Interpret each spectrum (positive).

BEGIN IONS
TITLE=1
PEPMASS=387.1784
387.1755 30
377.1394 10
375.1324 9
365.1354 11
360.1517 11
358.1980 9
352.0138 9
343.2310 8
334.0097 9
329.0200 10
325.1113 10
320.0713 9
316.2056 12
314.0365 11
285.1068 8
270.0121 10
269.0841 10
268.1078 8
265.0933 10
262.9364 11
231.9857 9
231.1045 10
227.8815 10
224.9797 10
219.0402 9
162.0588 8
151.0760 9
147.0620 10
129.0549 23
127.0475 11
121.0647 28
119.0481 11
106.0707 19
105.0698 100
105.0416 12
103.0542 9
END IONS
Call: Tentative composition C22H27O6+. (p = 0.54). Retention time: 7.3 min.
Structure candidates for C22H26O6 [M+H]+, most likely first: 0.38 Cc1ccc(C2OC3COC(c4ccc(C)cc4)OC3C(C(O)CO)O2)cc1; 0.62 not listed
Peaks: 103.0542 = C8H7+; 105.0698 = C8H9+; 119.0481 = C8H7O+; 121.0647 = C8H9O+; 129.0549 = C6H9O3+; 151.0760 = C9H11O2+; 387.1755 = precursor

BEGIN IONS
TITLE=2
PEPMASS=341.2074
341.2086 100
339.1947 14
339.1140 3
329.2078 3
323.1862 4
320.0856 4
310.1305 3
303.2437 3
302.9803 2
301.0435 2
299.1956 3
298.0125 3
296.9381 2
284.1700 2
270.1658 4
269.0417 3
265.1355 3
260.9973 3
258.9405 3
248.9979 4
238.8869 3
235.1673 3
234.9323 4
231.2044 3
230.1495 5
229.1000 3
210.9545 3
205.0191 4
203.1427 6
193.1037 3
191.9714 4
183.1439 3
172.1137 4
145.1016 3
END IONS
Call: Tentative composition C20H30NaO3+. Another ion of the same compound would help confirm this. Retention time: 9.2 min.

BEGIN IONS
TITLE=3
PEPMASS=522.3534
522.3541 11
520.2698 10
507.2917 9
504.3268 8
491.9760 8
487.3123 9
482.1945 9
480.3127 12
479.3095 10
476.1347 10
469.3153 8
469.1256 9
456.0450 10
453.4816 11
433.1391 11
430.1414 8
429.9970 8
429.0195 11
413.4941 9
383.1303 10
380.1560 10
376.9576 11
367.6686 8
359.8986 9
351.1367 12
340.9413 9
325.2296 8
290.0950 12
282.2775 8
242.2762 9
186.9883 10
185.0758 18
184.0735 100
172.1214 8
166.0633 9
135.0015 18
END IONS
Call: Tentative composition C26H53NO7P+. A better scan would help confirm this. Retention time: 9.2 min.

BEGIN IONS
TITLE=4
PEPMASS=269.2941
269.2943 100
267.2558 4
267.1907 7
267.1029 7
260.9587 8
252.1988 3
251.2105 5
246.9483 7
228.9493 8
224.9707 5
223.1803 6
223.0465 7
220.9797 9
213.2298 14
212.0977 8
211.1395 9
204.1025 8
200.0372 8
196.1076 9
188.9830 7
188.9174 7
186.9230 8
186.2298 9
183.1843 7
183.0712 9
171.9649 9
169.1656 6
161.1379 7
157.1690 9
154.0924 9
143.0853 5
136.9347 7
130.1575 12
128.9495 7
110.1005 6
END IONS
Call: Mass differences fit C4H8 to 213.2298. Fragments with one fitting formula: 157.1690 C9H21N2+, 130.1575 C8H20N+. Formula: undetermined. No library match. Retention time: 7.5 min.

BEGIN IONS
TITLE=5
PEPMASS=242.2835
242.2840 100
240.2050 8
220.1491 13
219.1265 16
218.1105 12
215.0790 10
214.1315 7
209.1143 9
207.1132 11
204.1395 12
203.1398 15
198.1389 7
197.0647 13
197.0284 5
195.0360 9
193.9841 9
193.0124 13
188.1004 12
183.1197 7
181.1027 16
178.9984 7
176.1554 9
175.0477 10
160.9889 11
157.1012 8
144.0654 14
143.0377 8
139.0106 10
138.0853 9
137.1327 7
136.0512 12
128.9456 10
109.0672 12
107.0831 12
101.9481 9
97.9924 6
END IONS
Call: Tentative composition C16H36N+. A better scan would help confirm this. Some main peaks are unassigned, so the spectrum may be mixed. Retention time: 9.2 min.

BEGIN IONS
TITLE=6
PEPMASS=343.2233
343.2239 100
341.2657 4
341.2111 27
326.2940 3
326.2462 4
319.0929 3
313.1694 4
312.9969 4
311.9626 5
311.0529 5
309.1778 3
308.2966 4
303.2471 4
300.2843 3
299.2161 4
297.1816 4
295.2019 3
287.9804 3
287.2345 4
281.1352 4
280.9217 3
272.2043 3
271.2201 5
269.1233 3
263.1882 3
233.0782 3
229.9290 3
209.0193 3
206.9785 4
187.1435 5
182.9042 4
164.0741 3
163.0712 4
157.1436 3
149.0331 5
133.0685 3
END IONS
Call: Tentative composition C20H32NaO3+. Another ion of the same compound would help confirm this. Retention time: 9.0 min.

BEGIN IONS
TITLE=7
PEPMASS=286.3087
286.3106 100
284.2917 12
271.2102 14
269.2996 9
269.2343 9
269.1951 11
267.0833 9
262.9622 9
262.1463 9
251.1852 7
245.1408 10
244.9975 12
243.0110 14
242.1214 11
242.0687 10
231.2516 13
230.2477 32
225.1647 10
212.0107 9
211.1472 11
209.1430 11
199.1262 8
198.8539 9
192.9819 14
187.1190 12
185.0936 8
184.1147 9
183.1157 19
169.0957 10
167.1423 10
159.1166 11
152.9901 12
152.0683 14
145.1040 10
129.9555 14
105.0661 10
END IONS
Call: Tentative composition C18H40NO+. A better scan would help confirm this. Some main peaks are unassigned, so the spectrum may be mixed. Retention time: 8.1 min.

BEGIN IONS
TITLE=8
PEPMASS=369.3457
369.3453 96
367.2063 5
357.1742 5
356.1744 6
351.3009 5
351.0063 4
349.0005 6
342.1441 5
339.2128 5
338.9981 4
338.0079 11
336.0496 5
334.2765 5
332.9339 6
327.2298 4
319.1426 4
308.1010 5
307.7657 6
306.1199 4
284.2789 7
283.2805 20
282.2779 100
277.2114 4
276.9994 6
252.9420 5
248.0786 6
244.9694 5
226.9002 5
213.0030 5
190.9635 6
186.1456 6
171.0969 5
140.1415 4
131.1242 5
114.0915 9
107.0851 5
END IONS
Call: Tentative composition C22H45N2O2+. A better scan would help confirm this. (p = 0.73). Retention time: 9.1 min.
Peaks: 107.0851 = C8H11+; 114.0915 = C6H12NO+; 140.1415 = C9H18N+; 282.2779 = C18H36NO+ (C4H9NO lost); 369.3453 = precursor

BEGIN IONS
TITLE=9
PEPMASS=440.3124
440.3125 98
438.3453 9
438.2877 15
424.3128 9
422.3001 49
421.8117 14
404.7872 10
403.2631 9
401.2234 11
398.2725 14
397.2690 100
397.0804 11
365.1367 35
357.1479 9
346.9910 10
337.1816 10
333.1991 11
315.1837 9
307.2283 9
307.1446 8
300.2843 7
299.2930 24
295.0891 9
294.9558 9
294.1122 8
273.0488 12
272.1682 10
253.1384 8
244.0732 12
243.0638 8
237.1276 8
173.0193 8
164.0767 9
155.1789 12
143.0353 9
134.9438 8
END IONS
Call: Mass differences fit H2O to 422.3001, C2H8NO4P to 299.2930. Fragments with one fitting formula: 155.1789 C11H23+. Formula: undetermined. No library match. Retention time: 9.3 min.

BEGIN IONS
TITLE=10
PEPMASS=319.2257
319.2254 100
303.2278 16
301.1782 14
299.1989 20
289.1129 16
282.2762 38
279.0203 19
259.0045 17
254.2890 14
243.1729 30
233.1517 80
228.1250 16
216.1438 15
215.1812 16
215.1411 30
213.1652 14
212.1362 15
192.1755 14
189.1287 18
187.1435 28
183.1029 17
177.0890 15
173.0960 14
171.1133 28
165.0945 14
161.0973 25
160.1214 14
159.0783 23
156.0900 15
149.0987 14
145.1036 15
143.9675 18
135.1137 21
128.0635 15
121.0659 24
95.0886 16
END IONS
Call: Composition C20H31O3+; not identified further. A better scan would help confirm this. Retention time: 8.1 min.

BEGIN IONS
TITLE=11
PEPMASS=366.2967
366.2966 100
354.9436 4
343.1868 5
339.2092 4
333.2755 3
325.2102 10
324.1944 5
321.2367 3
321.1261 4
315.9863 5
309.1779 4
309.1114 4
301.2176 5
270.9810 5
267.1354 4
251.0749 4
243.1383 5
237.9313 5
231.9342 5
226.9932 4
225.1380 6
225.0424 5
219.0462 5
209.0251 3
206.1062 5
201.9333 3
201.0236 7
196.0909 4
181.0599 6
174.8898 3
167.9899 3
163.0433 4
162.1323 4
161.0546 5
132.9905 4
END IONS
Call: Tentative composition C20H41NNaO3+. Another ion of the same compound would help confirm this. Retention time: 8.7 min.

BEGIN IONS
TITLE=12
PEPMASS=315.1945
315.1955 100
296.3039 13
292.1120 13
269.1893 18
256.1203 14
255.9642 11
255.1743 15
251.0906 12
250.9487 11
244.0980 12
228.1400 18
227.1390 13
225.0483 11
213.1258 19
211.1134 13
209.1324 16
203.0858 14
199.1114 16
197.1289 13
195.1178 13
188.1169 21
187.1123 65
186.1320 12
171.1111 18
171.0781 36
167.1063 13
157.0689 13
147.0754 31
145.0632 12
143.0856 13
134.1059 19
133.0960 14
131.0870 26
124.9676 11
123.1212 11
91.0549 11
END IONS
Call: Ion C20H27O3+, likely [M+H]+ of C20H26O3; structure open. Retention time: 8.8 min.

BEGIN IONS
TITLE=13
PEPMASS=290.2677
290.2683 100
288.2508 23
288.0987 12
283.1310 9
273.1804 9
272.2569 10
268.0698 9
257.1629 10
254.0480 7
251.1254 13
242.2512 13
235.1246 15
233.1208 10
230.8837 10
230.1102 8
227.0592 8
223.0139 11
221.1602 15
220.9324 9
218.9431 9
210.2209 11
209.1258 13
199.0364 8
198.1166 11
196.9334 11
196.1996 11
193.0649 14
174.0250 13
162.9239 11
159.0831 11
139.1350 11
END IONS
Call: Tentative composition C16H36NO3+. A better scan would help confirm this. Retention time: 7.3 min.

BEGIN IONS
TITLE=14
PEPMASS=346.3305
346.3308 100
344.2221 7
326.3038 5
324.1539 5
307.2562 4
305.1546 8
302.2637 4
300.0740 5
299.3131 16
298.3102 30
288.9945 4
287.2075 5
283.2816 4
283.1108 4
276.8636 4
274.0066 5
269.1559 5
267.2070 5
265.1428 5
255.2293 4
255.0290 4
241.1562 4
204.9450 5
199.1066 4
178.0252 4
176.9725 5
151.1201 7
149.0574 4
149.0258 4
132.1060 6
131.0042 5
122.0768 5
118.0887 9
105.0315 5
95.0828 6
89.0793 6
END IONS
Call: Tentative composition C20H44NO3+. A better scan would help confirm this. Retention time: 9.1 min.

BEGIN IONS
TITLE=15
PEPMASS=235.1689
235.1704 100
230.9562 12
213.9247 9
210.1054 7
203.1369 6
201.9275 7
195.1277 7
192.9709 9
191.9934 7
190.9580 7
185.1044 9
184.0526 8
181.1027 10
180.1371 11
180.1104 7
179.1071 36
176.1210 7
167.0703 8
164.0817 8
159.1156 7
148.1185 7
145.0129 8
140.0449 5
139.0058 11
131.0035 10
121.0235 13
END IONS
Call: Tentative composition C15H23O2+. A better scan would help confirm this. Retention time: 9.2 min.

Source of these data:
Organism: Streptococcus pneumoniae
Acquired on: maXis
Sample: material: biofilm extract
Title: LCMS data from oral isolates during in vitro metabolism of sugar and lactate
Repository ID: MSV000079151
